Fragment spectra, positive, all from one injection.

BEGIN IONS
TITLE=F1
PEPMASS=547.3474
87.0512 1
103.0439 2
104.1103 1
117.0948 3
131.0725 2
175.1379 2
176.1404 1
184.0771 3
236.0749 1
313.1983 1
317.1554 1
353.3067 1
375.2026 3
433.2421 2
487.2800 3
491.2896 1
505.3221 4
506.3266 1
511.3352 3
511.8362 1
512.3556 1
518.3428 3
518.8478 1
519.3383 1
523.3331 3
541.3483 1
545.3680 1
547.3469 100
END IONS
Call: Losses from the precursor: C4H8 to 491.2896. RT = 7.4 min

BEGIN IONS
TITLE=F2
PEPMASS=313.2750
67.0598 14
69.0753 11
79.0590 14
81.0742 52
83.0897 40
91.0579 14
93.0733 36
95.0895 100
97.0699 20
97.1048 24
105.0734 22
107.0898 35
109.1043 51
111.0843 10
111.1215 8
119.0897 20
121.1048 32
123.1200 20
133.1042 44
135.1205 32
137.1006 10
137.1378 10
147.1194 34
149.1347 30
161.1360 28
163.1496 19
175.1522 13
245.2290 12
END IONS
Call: Tentative composition C19H37O3+. This scan alone may not settle the call. Some main peaks are unassigned, so the spectrum may be mixed. RT = 7.7 min

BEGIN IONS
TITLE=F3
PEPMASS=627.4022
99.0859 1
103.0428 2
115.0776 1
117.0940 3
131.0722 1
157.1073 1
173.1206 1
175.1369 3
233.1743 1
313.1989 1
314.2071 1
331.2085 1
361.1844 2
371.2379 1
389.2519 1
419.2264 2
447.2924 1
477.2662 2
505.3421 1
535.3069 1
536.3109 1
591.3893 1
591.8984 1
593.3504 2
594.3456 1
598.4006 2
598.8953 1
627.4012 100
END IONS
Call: Losses from the precursor: 2 H2O to 591.3893. RT = 7.8 min

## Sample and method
Organism: Mus musculus
MS platform: impact
Extract: 50% methanol
Health: healthy
Latitude and longitude as deposited: 32.84 N, 117.26 W
Treatment: uninfected control
Material: feces
Method: LC-MS C18 positive ESI, maXis Impact
Infection phase: post
Time: day 49 post-infection
Keywords: Chagas, fecal, Trypanosoma cruzi
MassIVE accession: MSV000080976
